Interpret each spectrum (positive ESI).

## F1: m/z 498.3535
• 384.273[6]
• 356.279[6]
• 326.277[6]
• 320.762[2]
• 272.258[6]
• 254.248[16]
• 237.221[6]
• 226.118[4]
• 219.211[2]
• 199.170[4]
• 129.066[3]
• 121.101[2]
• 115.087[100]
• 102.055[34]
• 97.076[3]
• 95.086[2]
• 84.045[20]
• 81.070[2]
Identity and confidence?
Assigned ions: 115.087 C5H11N2O+, 102.055 C4H8NO2+, 84.045 C4H6NO+. Likely formula C26H47N3O6 ([M+H]+, ion C26H48N3O6+). Estimated probability 0.78. RT = 5.1 min

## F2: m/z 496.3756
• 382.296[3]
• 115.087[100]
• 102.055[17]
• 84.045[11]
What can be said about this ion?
Assigned ions: 115.087 C5H11N2O+, 102.055 C4H8NO2+, 84.045 C4H6NO+. Best ion formula, uncertain: C27H50N3O5+. Estimated probability 0.62. RT = 5.4 min

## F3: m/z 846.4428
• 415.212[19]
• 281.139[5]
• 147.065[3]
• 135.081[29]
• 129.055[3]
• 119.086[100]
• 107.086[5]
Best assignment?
Fragments with one fitting formula: 135.081 C9H11O+, 119.086 C9H11+, 107.086 C8H11+. RT = 4.8 min

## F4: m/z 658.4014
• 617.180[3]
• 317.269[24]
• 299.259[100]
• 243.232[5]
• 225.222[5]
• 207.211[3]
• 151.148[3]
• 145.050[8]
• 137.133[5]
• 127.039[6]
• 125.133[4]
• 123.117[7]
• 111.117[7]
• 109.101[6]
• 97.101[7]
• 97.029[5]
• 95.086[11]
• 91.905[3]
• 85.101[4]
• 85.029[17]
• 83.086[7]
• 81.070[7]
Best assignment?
Fragments: 317.269 C18H37O4+, 299.259 C18H35O3+, 85.029 C4H5O2+. Best ion formula, uncertain: C30H60NO14+. RT = 4.9 min

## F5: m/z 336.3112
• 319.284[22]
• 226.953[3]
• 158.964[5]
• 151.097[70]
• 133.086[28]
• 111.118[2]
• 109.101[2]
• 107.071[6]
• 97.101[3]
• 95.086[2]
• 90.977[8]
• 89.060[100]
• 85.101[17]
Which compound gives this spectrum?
Peaks explained: 319.284 C18H39O4+, 151.097 C6H15O4+, 107.071 C4H11O3+, 85.101 C6H13+. Likely Triethylene Glycol Monododecyl Ether, CCCCCCCCCCCCOCCOCCOCCO or a close isomer (C18H38O4, [M+NH4]+). Estimated probability 0.72. RT = 5.5 min.
Chance of each structure for C18H38O4 [M+NH4]+: Triethylene Glycol Monododecyl Ether, CCCCCCCCCCCCOCCOCCOCCO 72% | 2-[2-[2-(10-methylundecoxy)ethoxy]ethoxy]ethanol, CC(C)CCCCCCCCCOCCOCCOCCO 6% | 2-[2-[2-(3-methylundecoxy)ethoxy]ethoxy]ethanol, CCCCCCCCC(C)CCOCCOCCOCCO 5% | 2-[2-[2-(9-methylundecoxy)ethoxy]ethoxy]ethanol, CCC(C)CCCCCCCCOCCOCCOCCO 4% | 2-[2-[2-(5-methylundecoxy)ethoxy]ethoxy]ethanol, CCCCCCC(C)CCCCOCCOCCOCCO 3% | not listed 10%

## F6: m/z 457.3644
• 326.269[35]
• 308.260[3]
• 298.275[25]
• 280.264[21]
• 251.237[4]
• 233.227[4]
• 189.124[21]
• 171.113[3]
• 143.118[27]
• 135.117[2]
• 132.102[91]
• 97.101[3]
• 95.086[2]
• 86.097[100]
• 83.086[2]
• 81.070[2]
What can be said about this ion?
Assigned ions: 132.102 C6H14NO2+, 86.097 C5H12N+. Likely formula C25H48N2O5 ([M+H]+, ion C25H49N2O5+). Estimated probability 0.79. RT = 5.5 min

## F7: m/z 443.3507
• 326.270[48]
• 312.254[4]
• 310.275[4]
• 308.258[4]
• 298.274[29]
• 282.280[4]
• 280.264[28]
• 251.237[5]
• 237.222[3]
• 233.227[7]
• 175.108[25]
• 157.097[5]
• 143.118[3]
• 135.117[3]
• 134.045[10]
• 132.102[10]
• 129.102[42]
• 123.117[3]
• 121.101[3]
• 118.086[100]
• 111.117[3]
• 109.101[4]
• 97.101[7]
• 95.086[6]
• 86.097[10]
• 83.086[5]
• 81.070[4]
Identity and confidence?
Likely formula C24H46N2O5 ([M+H]+, ion C24H47N2O5+). Likely class: Carboxylic acids and derivatives. This scan alone may not settle the call. Estimated probability 0.87. RT = 5.4 min.
Chance of each structure for C24H46N2O5 [M+H]+: CCCCCCCCCCCCCCC(O)CC(=O)NCC(=O)NC(C(=O)O)C(C)C (in silico) 18% | not listed 82%

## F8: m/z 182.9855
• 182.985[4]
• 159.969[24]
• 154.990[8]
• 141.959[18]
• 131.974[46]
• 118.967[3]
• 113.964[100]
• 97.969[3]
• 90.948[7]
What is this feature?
Likely inorganic or metal-containing ion. Estimated probability 0.80. RT = 5.1 min

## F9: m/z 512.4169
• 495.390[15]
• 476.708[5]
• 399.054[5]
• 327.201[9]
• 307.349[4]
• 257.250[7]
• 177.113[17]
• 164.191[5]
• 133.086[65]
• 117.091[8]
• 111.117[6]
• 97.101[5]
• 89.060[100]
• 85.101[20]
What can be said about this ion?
Fragments: 177.113 C8H17O4+, 133.086 C6H13O3+, 89.060 C4H9O2+, 85.101 C6H13+. Tentatively Dodecylheptaglycol, CCCCCCCCCCCCOCCOCCOCCOCCOCCOCCOCCO or a related isomer (C26H54O8, [M+NH4]+). Likely class: Organooxygen compounds. Estimated probability 0.70. RT = 5.5 min.
Chance of each structure for C26H54O8 [M+NH4]+: Dodecylheptaglycol, CCCCCCCCCCCCOCCOCCOCCOCCOCCOCCOCCO 70% | not listed 30%

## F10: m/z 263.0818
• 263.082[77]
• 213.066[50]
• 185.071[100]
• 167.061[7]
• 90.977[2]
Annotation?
Peaks explained: 213.066 C12H9N2O2+, 167.061 C11H7N2+. Ion formula C16H11N2O2+; adduct and structure open. RT = 5.0 min

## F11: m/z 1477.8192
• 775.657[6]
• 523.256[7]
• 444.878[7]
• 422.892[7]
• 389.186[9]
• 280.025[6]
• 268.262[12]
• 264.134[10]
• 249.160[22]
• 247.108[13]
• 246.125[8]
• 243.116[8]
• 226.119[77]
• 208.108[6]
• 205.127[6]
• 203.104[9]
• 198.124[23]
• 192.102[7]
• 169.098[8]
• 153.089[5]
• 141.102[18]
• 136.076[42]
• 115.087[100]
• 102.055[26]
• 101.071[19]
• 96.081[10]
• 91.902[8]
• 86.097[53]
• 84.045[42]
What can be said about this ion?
Likely formula C73H112N12O20 ([M+H]+, ion C73H113N12O20+). Likely class: Peptidomimetics. Estimated probability 0.98. RT = 5.0 min.
Chance of each structure for C73H112N12O20 [M+H]+: CCC(C)CCCCCCCCCCC(O)CC(=O)NC(CCC(=O)O)C(=O)NC(CCCN)C(=O)NC1Cc2ccc(cc2)OC(=O)C(C(C)CC)NC(=O)C(Cc2ccc(O)cc2)NC(=O)C(CCC(N)=O)NC(=O)C2CCCN2C(=O)C(C)NC(=O)C(CCC(=O)O)NC(=O)C(C(C)O)NC1=O 30% | CCCCCCCCCCCCCCC(O)CC(=O)NC(CCC(=O)O)C(=O)NC(CCCN)C(=O)NC1Cc2ccc(cc2)OC(=O)C(C(C)CC)NC(=O)C(Cc2ccc(O)cc2)NC(=O)C(CCC(N)=O)NC(=O)C2CCCN2C(=O)C(C)NC(=O)C(CCC(=O)O)NC(=O)C(C(C)O)NC1=O 7% | SNA-60-367-4, CCC1NC(=O)C(CCC(=O)O)NC(=O)C(C(C)O)NC(=O)C(NC(=O)C(CCCN)NC(=O)C(CCC(=O)O)NC(=O)CC(O)CCCCCCCCCCC(C)C)Cc2ccc(cc2)OC(=O)C(C(C)CC)NC(=O)C(Cc2ccc(O)cc2)NC(=O)C(CCC(N)=O)NC(=O)C2CCCN2C1=O 6% | CCC(C)C1NC(=O)C(Cc2ccc(O)cc2)NC(=O)C(CCC(N)=O)NC(=O)C2CCCN2C(=O)C(C)NC(=O)C(CCC(=O)O)NC(=O)C(C(C)O)NC(=O)C(NC(=O)C(CCCN)NC(=O)C(CCC(=O)O)NC(=O)CC(O)CCCCCCCCCCCC(C)C)Cc2ccc(cc2)OC1=O (in silico) 5% | not listed 52%

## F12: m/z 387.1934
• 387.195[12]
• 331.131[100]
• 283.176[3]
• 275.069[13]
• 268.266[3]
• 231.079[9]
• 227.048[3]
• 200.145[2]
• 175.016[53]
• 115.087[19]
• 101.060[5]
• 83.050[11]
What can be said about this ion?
Best ion formula, uncertain: C21H27N2O5+. This scan alone may not settle the call. Estimated probability 0.71. RT = 4.8 min

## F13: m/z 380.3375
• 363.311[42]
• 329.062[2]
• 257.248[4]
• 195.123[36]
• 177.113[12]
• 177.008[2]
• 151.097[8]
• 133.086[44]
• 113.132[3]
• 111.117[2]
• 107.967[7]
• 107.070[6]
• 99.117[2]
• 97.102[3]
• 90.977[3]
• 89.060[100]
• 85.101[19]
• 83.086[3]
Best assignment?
Likely 3,6,9,12-Tetraoxatetracosan-1-ol, CCCCCCCCCCCCOCCOCCOCCOCCO or a close isomer (C20H42O5, [M+NH4]+). Likely class: Organooxygen compounds. Estimated probability 0.83. RT = 5.5 min.
Chance of each structure for C20H42O5 [M+NH4]+: 3,6,9,12-Tetraoxatetracosan-1-ol, CCCCCCCCCCCCOCCOCCOCCOCCO 83% | 2-[2-[2-[2-(3-methylundecoxy)ethoxy]ethoxy]ethoxy]ethanol, CCCCCCCCC(C)CCOCCOCCOCCOCCO 6% | not listed 11%

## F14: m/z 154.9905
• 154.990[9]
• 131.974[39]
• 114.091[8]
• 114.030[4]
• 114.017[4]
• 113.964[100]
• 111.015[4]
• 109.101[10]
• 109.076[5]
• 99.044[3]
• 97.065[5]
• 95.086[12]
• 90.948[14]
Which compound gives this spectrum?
Probably not a sample metabolite as such: iron adduct ion, FeC4H7N2O+. Estimated probability 0.92. RT = 5.3 min

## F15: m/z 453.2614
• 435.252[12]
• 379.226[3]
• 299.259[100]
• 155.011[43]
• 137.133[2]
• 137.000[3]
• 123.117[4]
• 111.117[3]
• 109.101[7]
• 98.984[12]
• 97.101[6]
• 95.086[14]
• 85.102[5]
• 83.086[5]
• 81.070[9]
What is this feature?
Assigned ions: 299.259 C18H35O3+, 155.011 C3H8O5P+, 95.086 C7H11+. Best ion formula, uncertain: C21H42O8P+. Likely class: Glycerophospholipids. Estimated probability 0.70. RT = 4.9 min

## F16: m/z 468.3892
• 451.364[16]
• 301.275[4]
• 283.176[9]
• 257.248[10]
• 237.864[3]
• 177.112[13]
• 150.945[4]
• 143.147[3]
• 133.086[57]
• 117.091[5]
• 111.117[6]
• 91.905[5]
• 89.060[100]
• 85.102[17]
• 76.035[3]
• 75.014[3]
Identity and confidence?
Peaks explained: 451.364 C24H51O7+, 85.102 C6H13+. Likely formula C24H50O7 ([M+NH4]+, ion C24H54NO7+). Estimated probability 0.81. RT = 5.5 min.
Chance of each structure for C24H50O7 [M+NH4]+: Hexaethylene glycol monododecyl ether, CCCCCCCCCCCCOCCOCCOCCOCCOCCOCCO 38% | CCCCCCCCCCC(C)OCCOCCOCCOCCOCCOCCO (in silico) 5% | not listed 57%

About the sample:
Sample origin: Bacillus subtilis
Acquired on: Q Exactive
Title: Bacillus-Fungus interaction IV
Accession: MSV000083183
